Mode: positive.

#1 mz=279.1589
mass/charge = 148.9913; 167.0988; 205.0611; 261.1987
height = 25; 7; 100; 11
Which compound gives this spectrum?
Composition C16H23O4+; not identified further. A better scan would help confirm this. Some main peaks are unassigned, so the spectrum may be mixed. Observed at 1080 s.

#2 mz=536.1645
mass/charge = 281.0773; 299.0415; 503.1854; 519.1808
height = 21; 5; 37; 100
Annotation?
Reads as siloxane background ion. A better scan would help confirm this. (p = 0.93). Observed at 1140 s.

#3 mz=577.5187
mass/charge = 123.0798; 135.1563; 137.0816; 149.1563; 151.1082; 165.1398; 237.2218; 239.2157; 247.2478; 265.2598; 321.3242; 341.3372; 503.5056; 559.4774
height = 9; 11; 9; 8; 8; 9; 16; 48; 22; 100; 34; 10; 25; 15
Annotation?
Composition C37H69O4+; not identified further. A better scan would help confirm this. Observed at 1035 s.

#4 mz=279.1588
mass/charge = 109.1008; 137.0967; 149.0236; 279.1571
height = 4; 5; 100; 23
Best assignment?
Ion C16H23O4+, likely [M+H]+ of C16H22O4; structure open. Class: Benzene and substituted derivatives. (p = 0.95). Observed at 1026 s.
Ranked candidates for C16H22O4 [M+H]+: 30% Dibutyl phthalate, CCCCOC(=O)c1ccccc1C(=O)OCCCC; 7% Diisobutyl phthalate, CC(C)COC(=O)c1ccccc1C(=O)OCC(C)C; 5% MEHP, CCCCC(CC)COC(=O)c1ccccc1C(=O)O; 58% something else
Fragment ions: 109.1008 C8H13+; 137.0967 C9H13O+; 149.0236 C8H5O3+; 279.1571 C16H23O4+ (precursor)

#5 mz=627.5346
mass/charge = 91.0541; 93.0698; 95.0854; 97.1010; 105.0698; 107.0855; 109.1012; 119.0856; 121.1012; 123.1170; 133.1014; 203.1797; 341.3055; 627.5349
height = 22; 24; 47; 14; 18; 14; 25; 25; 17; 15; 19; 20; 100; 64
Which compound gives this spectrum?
Best ion formula, uncertain: C41H71O4+. Observed at 1077 s.
Fragment ions: 91.0541 C7H7+; 93.0698 C7H9+; 95.0854 C7H11+; 97.1010 C7H13+; 105.0698 C8H9+; 107.0855 C8H11+; 109.1012 C8H13+; 119.0856 C9H11+; 121.1012 C9H13+; 123.1170 C9H15+; 133.1014 C10H13+; 203.1797 C15H23+; 341.3055 C21H41O3+; 627.5349 C41H71O4+ (precursor)

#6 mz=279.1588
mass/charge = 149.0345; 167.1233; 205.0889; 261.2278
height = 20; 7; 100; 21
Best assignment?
Composition C16H23O4+; not identified further. A better scan would help confirm this. Some main peaks are unassigned, so the spectrum may be mixed. Observed at 1108 s.

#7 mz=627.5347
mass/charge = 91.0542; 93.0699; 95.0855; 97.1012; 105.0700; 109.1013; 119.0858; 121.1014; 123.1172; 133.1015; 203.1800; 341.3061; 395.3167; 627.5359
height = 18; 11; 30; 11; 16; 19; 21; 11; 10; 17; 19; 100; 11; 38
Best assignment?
Best ion formula, uncertain: C41H71O4+. Observed at 1032 s.
Fragment ions: 91.0542 C7H7+; 93.0699 C7H9+; 95.0855 C7H11+; 97.1012 C7H13+; 105.0700 C8H9+; 109.1013 C8H13+; 119.0858 C9H11+; 121.1014 C9H13+; 123.1172 C9H15+; 133.1015 C10H13+; 203.1800 C15H23+; 341.3061 C21H41O3+; 395.3167 C24H43O4+; 627.5359 C41H71O4+ (precursor)

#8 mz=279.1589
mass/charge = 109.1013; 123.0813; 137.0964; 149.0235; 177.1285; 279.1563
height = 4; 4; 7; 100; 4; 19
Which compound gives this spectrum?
[M+H]+ of C16H22O4; a weak lead is Dibutyl phthalate, CCCCOC(=O)c1ccccc1C(=O)OCCCC or something close to it. Class: Benzene and substituted derivatives. (p = 0.50). Observed at 1048 s.
Ranked candidates for C16H22O4 [M+H]+: 50% Dibutyl phthalate, CCCCOC(=O)c1ccccc1C(=O)OCCCC; 7% Diisobutyl phthalate, CC(C)COC(=O)c1ccccc1C(=O)OCC(C)C; 5% MEHP, CCCCC(CC)COC(=O)c1ccccc1C(=O)O; 38% something else
Fragment ions: 109.1013 C8H13+; 123.0813 C8H11O+; 137.0964 C9H13O+; 149.0235 C8H5O3+; 177.1285 C12H17O+; 279.1563 C16H23O4+ (precursor)

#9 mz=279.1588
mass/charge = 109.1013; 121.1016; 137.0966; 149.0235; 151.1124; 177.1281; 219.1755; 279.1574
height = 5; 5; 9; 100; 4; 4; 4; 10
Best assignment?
[M+H]+ of C16H22O4; a weak lead is Dibutyl phthalate, CCCCOC(=O)c1ccccc1C(=O)OCCCC or something close to it. Class: Benzene and substituted derivatives. (p = 0.50). Observed at 1122 s.
Ranked candidates for C16H22O4 [M+H]+: 50% Dibutyl phthalate, CCCCOC(=O)c1ccccc1C(=O)OCCCC; 7% Diisobutyl phthalate, CC(C)COC(=O)c1ccccc1C(=O)OCC(C)C; 5% MEHP, CCCCC(CC)COC(=O)c1ccccc1C(=O)O; 38% something else
Fragment ions: 109.1013 C8H13+; 121.1016 C9H13+; 137.0966 C9H13O+; 149.0235 C8H5O3+; 151.1124 C10H15O+; 177.1281 C12H17O+; 279.1574 C16H23O4+ (precursor)

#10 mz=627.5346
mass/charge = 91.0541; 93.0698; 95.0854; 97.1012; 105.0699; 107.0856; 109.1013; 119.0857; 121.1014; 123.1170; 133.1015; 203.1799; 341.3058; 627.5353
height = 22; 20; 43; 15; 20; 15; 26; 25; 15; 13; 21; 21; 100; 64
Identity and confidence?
Best ion formula, uncertain: C41H71O4+. Observed at 1060 s.
Fragment ions: 91.0541 C7H7+; 93.0698 C7H9+; 95.0854 C7H11+; 97.1012 C7H13+; 105.0699 C8H9+; 107.0856 C8H11+; 109.1013 C8H13+; 119.0857 C9H11+; 121.1014 C9H13+; 123.1170 C9H15+; 133.1015 C10H13+; 203.1799 C15H23+; 341.3058 C21H41O3+; 627.5353 C41H71O4+ (precursor)

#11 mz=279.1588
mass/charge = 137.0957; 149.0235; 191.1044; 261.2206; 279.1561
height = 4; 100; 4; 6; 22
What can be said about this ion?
Ion C16H23O4+, likely [M+H]+ of C16H22O4; structure open. Class: Benzene and substituted derivatives. (p = 0.96). Observed at 1089 s.
Ranked candidates for C16H22O4 [M+H]+: 30% Dibutyl phthalate, CCCCOC(=O)c1ccccc1C(=O)OCCCC; 7% Diisobutyl phthalate, CC(C)COC(=O)c1ccccc1C(=O)OCC(C)C; 5% MEHP, CCCCC(CC)COC(=O)c1ccccc1C(=O)O; 58% something else
Fragment ions: 137.0957 C9H13O+; 149.0235 C8H5O3+; 279.1561 C16H23O4+ (precursor)

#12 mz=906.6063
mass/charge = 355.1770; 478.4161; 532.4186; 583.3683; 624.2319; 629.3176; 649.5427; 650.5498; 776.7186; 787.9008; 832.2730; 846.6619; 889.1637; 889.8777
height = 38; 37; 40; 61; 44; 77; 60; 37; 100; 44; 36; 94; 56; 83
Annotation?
Best ion formula, uncertain: C47H89NO13P+. A better scan would help confirm this. Observed at 1117 s.

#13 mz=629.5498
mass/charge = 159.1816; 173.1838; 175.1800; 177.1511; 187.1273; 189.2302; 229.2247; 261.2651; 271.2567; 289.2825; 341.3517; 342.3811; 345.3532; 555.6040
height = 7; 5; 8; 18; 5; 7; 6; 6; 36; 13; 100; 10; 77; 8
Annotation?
Best ion formula, uncertain: C41H73O4+. Observed at 1095 s.

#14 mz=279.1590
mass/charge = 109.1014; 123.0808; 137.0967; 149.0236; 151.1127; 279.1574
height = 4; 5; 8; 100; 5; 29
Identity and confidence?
[M+H]+ of C16H22O4; a weak lead is Dibutyl phthalate, CCCCOC(=O)c1ccccc1C(=O)OCCCC or something close to it. Class: Benzene and substituted derivatives. (p = 0.50). Observed at 1097 s.
Ranked candidates for C16H22O4 [M+H]+: 50% Dibutyl phthalate, CCCCOC(=O)c1ccccc1C(=O)OCCCC; 7% Diisobutyl phthalate, CC(C)COC(=O)c1ccccc1C(=O)OCC(C)C; 5% MEHP, CCCCC(CC)COC(=O)c1ccccc1C(=O)O; 38% something else
Fragment ions: 109.1014 C8H13+; 123.0808 C8H11O+; 137.0967 C9H13O+; 149.0236 C8H5O3+; 151.1127 C10H15O+; 279.1574 C16H23O4+ (precursor)

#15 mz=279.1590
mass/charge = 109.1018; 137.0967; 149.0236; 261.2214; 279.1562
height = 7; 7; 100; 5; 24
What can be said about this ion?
Ion C16H23O4+, likely [M+H]+ of C16H22O4; structure open. Class: Benzene and substituted derivatives. A better scan would help confirm this. (p = 0.92). Observed at 1062 s.
Ranked candidates for C16H22O4 [M+H]+: 30% Dibutyl phthalate, CCCCOC(=O)c1ccccc1C(=O)OCCCC; 7% Diisobutyl phthalate, CC(C)COC(=O)c1ccccc1C(=O)OCC(C)C; 6% MEHP, CCCCC(CC)COC(=O)c1ccccc1C(=O)O; 5% Octyl hydrogen phthalate, CCCCCCCCOC(=O)c1ccccc1C(=O)O; 52% something else
Fragment ions: 109.1018 C8H13+; 137.0967 C9H13O+; 149.0236 C8H5O3+; 279.1562 C16H23O4+ (precursor)

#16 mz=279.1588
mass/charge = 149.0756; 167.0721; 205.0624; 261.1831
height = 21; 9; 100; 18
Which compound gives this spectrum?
Composition C16H23O4+; not identified further. A better scan would help confirm this. Some main peaks are unassigned, so the spectrum may be mixed. Observed at 1089 s.

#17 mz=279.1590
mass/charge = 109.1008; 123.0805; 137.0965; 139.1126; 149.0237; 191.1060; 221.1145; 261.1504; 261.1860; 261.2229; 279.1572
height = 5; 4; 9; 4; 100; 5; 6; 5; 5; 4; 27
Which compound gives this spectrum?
Ion C16H23O4+, likely [M+H]+ of C16H22O4; structure open. Class: Benzene and substituted derivatives. (p = 0.88). Observed at 1039 s.
Ranked candidates for C16H22O4 [M+H]+: 13% Dibutyl phthalate, CCCCOC(=O)c1ccccc1C(=O)OCCCC; 5% Octyl hydrogen phthalate, CCCCCCCCOC(=O)c1ccccc1C(=O)O; 4% Diisobutyl phthalate, CC(C)COC(=O)c1ccccc1C(=O)OCC(C)C; 78% something else
Fragment ions: 109.1008 C8H13+; 123.0805 C8H11O+; 137.0965 C9H13O+; 139.1126 C9H15O+; 149.0237 C8H5O3+; 191.1060 C12H15O2+ loss of C4H8O2; 279.1572 C16H23O4+ (precursor)

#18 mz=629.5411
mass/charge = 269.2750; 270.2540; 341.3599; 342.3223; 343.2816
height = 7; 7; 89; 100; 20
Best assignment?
Best ion formula, uncertain: C41H71O4+. What was isolated is the M+2 isotope of that ion. Observed at 1040 s.

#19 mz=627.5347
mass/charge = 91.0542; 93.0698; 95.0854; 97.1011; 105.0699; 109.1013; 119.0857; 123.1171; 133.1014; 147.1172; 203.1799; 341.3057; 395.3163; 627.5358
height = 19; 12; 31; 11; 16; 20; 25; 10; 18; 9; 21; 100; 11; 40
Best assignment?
Best ion formula, uncertain: C41H71O4+. Observed at 1041 s.
Fragment ions: 91.0542 C7H7+; 93.0698 C7H9+; 95.0854 C7H11+; 97.1011 C7H13+; 105.0699 C8H9+; 109.1013 C8H13+; 119.0857 C9H11+; 123.1171 C9H15+; 133.1014 C10H13+; 147.1172 C11H15+; 203.1799 C15H23+; 341.3057 C21H41O3+; 395.3163 C24H43O4+; 627.5358 C41H71O4+ (precursor)

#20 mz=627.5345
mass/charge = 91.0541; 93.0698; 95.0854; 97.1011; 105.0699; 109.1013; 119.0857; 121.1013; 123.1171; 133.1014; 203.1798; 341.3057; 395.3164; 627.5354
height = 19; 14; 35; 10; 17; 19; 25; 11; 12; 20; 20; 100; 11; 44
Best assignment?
Best ion formula, uncertain: C41H71O4+. Observed at 1069 s.
Fragment ions: 91.0541 C7H7+; 93.0698 C7H9+; 95.0854 C7H11+; 97.1011 C7H13+; 105.0699 C8H9+; 109.1013 C8H13+; 119.0857 C9H11+; 121.1013 C9H13+; 123.1171 C9H15+; 133.1014 C10H13+; 203.1798 C15H23+; 341.3057 C21H41O3+; 395.3164 C24H43O4+; 627.5354 C41H71O4+ (precursor)

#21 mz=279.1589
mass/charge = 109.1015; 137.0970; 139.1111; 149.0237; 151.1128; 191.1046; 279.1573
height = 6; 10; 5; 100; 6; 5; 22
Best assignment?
Ion C16H23O4+, likely [M+H]+ of C16H22O4; structure open. Class: Benzene and substituted derivatives. (p = 0.90). Observed at 1080 s.
Ranked candidates for C16H22O4 [M+H]+: 12% Dibutyl phthalate, CCCCOC(=O)c1ccccc1C(=O)OCCCC; 5% Diisobutyl phthalate, CC(C)COC(=O)c1ccccc1C(=O)OCC(C)C; 5% Octyl hydrogen phthalate, CCCCCCCCOC(=O)c1ccccc1C(=O)O; 78% something else
Fragment ions: 109.1015 C8H13+; 137.0970 C9H13O+; 139.1111 C9H15O+; 149.0237 C8H5O3+; 151.1128 C10H15O+; 279.1573 C16H23O4+ (precursor)

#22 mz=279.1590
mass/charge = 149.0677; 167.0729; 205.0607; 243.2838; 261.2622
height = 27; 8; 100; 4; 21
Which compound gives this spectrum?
Composition C16H23O4+; not identified further. A better scan would help confirm this. Some main peaks are unassigned, so the spectrum may be mixed. Observed at 1039 s.

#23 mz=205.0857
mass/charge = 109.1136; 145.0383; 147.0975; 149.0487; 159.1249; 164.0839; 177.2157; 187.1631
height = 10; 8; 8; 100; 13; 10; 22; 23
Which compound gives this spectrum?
Reads as siloxane background ion. A better scan would help confirm this. (p = 0.93). Observed at 1102 s.

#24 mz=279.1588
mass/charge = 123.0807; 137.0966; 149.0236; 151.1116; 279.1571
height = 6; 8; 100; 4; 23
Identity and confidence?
Ion C16H23O4+, likely [M+H]+ of C16H22O4; structure open. Class: Benzene and substituted derivatives. (p = 0.95). Observed at 1071 s.
Ranked candidates for C16H22O4 [M+H]+: 30% Dibutyl phthalate, CCCCOC(=O)c1ccccc1C(=O)OCCCC; 7% Diisobutyl phthalate, CC(C)COC(=O)c1ccccc1C(=O)OCC(C)C; 5% MEHP, CCCCC(CC)COC(=O)c1ccccc1C(=O)O; 58% something else
Fragment ions: 123.0807 C8H11O+; 137.0966 C9H13O+; 149.0236 C8H5O3+; 151.1116 C10H15O+; 279.1571 C16H23O4+ (precursor)

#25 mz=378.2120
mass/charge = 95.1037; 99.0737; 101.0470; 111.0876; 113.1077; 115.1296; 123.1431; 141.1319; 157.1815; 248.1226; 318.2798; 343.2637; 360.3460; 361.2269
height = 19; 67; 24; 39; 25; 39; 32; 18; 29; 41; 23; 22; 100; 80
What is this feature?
Low-mass fragments fit 113.1077 C6H13N2+. No confident formula. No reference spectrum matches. Observed at 1057 s.

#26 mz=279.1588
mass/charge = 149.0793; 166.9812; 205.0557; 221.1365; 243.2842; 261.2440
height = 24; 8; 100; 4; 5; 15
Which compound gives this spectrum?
Composition C16H23O4+; not identified further. A better scan would help confirm this. Some main peaks are unassigned, so the spectrum may be mixed. Observed at 1122 s.

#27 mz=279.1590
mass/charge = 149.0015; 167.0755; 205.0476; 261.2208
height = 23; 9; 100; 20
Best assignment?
Composition C16H23O4+; not identified further. A better scan would help confirm this. Some main peaks are unassigned, so the spectrum may be mixed. Observed at 1097 s.

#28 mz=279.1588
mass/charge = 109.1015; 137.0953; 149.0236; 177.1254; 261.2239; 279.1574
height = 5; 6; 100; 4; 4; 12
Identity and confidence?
Ion C16H23O4+, likely [M+H]+ of C16H22O4; structure open. Class: Benzene and substituted derivatives. (p = 0.95). Observed at 1107 s.
Ranked candidates for C16H22O4 [M+H]+: 30% Dibutyl phthalate, CCCCOC(=O)c1ccccc1C(=O)OCCCC; 7% Diisobutyl phthalate, CC(C)COC(=O)c1ccccc1C(=O)OCC(C)C; 5% MEHP, CCCCC(CC)COC(=O)c1ccccc1C(=O)O; 58% something else
Fragment ions: 109.1015 C8H13+; 137.0953 C9H13O+; 149.0236 C8H5O3+; 279.1574 C16H23O4+ (precursor)

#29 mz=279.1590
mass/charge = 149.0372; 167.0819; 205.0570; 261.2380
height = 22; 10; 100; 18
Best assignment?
Composition C16H23O4+; not identified further. A better scan would help confirm this. Some main peaks are unassigned, so the spectrum may be mixed. Observed at 1062 s.

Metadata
Species: Homo sapiens
Acquired on: LTQ Orbitrap Velos
Method: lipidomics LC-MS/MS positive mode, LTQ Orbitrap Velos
Treatment: mock infection (no virus)
Time: 8 h
Material: hepatocarcinoma cell line cells
Extract: chloroform/methanol lipid phase (MPLEx)
Data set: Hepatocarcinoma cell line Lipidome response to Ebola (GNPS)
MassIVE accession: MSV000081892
